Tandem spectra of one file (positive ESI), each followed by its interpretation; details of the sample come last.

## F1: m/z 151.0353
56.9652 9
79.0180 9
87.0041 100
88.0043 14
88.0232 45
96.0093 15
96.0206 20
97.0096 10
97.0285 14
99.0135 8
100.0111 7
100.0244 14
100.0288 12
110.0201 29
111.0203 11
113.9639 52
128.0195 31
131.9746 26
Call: Probably not a sample metabolite as such: magnesium adduct ion, MgC5H7N2O2+. Estimated probability 0.64. It comes off at 23 s.

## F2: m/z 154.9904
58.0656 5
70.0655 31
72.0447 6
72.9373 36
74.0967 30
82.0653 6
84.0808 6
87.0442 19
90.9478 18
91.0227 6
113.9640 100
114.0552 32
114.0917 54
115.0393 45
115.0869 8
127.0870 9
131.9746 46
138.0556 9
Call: Probably not a sample metabolite as such: iron adduct ion, FeC4H7N2O+. Estimated probability 0.87. It comes off at 12 s.

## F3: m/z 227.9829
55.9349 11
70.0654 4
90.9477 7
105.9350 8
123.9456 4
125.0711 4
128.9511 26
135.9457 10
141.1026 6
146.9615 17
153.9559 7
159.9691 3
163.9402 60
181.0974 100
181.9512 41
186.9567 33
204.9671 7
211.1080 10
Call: Reads as inorganic or metal-containing ion. Estimated probability 0.80. It comes off at 7 s.

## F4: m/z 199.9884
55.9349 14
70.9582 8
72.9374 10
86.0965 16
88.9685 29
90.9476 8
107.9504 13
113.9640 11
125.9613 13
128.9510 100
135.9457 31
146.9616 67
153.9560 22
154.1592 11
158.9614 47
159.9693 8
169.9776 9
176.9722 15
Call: Reads as inorganic or metal-containing ion. Estimated probability 0.80. It comes off at 7 s.

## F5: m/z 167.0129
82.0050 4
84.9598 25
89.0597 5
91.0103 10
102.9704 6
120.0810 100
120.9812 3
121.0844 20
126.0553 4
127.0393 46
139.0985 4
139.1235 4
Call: Probably not a sample metabolite as such: calcium adduct ion, CaC5H7N2O2+. This scan alone may not settle the call. Estimated probability 0.84. It comes off at 14 s.

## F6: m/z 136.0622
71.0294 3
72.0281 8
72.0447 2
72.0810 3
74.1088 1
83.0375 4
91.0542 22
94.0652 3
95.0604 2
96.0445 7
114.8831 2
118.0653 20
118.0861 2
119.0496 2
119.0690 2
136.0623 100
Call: Best ion formula, uncertain: C5H6N5+. It comes off at 20 s.

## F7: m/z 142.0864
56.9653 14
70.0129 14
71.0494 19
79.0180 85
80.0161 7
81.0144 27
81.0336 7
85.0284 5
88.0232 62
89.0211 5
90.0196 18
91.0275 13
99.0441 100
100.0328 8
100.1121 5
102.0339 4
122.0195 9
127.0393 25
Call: Best ion formula, uncertain: C7H12NO2+. This spectrum alone may not be enough to confirm it. Estimated probability 0.64. It comes off at 16 s.
Peak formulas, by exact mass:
99.0441 C5H7O2+ (loss of C2H5N)
85.0284 C4H5O2+ (loss of C3H7N)
81.0336 C5H5O+ (loss of C2H7NO)
79.0180 C5H3O+ (loss of C2H9NO)
71.0494 C4H7O+ (loss of C3H5NO)

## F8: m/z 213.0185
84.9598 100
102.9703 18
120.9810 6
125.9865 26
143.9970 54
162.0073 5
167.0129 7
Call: Probably not a sample metabolite as such: calcium adduct ion, CaC6H9N2O4+. Estimated probability 0.89. It comes off at 24 s.

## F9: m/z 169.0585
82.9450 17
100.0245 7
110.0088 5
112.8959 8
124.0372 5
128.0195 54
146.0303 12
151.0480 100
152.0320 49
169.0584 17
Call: Likely Glutamine, NC(=O)CCC(N)C(=O)O (C5H10N2O3, [M+Na]+). Class: Carboxylic acids and derivatives. Estimated probability 0.88. It comes off at 29 s.
Possible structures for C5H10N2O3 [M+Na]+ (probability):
Glutamine, NC(=O)CCC(N)C(=O)O (0.88)
not listed (0.12)
Peak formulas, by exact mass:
169.0584 C5H10N2NaO3+ precursor
152.0320 C5H7NNaO3+ (loss of NH3)
151.0480 C5H8N2NaO2+ (loss of H2O)
124.0372 C4H7NNaO2+ (loss of CH3NO)

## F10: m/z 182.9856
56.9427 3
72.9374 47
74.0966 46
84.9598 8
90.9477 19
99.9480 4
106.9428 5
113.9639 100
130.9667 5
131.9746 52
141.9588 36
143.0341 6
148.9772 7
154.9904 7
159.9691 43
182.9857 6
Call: Reads as inorganic or metal-containing ion. Estimated probability 0.80. It comes off at 4 s.

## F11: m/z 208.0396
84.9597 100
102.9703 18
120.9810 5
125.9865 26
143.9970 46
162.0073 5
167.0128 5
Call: Probably not a sample metabolite as such: calcium adduct ion, CaC7H10N3O2+. Estimated probability 0.80. It comes off at 25 s.

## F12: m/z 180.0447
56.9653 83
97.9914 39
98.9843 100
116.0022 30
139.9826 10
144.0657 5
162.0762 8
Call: Probably not a sample metabolite as such: calcium adduct ion, CaC6H10N3O+. Estimated probability 0.73. It comes off at 18 s.

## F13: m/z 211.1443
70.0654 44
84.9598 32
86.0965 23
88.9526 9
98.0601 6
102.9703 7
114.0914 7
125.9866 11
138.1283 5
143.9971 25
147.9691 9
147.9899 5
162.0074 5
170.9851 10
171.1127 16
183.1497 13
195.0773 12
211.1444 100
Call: [M+H]+ of C11H18N2O2; a weak lead is Cyclo(proline-leucine), CC(C)CC1NC(=O)C2CCCN2C1=O or something close to it. It comes off at 4 s.

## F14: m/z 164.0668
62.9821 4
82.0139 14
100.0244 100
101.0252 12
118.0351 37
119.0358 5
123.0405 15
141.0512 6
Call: Probably not a sample metabolite as such: magnesium adduct ion, MgC6H10N3O+. Estimated probability 0.56. It comes off at 26 s.

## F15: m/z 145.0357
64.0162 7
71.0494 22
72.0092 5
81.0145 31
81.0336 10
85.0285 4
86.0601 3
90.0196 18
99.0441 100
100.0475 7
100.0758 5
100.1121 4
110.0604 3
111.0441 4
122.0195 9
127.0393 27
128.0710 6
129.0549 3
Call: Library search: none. No confident formula. Fragments with one fitting formula: 99.0441 C5H7O2+, 81.0336 C5H5O+, 71.0494 C4H7O+. It comes off at 21 s.

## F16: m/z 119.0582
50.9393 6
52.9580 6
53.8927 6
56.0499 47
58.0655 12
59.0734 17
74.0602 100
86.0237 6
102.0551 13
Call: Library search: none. No confident formula. Fragments with one fitting formula: 102.0551 C4H8NO2+, 74.0602 C3H8NO+, 58.0655 C3H8N+, 56.0499 C3H6N+. It comes off at 27 s.

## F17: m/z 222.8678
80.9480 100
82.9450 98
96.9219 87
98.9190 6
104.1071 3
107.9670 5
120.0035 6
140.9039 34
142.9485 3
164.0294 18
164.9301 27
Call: Reads as inorganic or metal-containing ion. Estimated probability 0.80. It comes off at 30 s.

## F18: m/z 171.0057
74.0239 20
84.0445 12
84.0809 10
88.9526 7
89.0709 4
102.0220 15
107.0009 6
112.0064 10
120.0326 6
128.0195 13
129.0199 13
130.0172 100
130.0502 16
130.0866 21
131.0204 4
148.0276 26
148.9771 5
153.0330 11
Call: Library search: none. No confident formula. Fragments with one fitting formula: 74.0239 C2H4NO2+. It comes off at 24 s.

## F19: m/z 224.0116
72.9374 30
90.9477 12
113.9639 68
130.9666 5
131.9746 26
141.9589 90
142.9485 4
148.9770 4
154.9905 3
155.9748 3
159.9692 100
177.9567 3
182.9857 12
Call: Reads as inorganic or metal-containing ion. Estimated probability 0.80. It comes off at 6 s.

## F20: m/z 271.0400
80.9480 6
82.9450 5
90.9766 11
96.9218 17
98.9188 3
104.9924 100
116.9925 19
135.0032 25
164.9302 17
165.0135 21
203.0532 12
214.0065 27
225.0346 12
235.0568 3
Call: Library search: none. No confident formula. Neutral losses: CH2O2 to 225.0346, C6H12O6 to 90.9766. It comes off at 28 s.

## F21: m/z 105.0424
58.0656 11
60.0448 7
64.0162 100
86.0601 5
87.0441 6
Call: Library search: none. No confident formula. Fragments with one fitting formula: 60.0448 C2H6NO+. It comes off at 6 s.

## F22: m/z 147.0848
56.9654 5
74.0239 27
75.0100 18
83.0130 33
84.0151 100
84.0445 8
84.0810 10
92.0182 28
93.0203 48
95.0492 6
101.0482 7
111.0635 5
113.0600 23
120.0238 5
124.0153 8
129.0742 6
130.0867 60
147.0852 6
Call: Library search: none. No confident formula. It comes off at 13 s.

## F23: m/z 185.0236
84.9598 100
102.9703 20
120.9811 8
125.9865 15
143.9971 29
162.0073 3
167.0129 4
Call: Probably not a sample metabolite as such: calcium adduct ion, CaC5H9N2O3+. Estimated probability 0.93. It comes off at 24 s.

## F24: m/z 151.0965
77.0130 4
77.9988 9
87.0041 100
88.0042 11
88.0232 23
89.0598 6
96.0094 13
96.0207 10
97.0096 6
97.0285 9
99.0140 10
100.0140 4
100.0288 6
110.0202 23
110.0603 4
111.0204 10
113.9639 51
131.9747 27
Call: Best ion formula, uncertain: C6H15O4+. Much of the strong signal is not assigned to this ion. It comes off at 16 s.

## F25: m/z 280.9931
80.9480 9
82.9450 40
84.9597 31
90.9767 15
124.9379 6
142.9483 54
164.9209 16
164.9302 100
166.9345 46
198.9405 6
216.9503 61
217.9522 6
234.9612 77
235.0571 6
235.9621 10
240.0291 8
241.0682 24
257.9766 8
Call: Reads as inorganic or metal-containing ion. Estimated probability 0.80. It comes off at 26 s.

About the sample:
Organism: Staphylococcus aureus
Acquired on: Q Exactive
Preparation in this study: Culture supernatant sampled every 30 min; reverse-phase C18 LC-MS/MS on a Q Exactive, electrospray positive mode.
Time: 120 min
Medium: RPMI + 10% LB
Material: culture supernatant
Method: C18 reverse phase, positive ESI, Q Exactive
Strain: USA300
Study: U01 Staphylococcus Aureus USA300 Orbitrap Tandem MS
Tags: RPMI, CA-MHB, Exometabolomics
Repository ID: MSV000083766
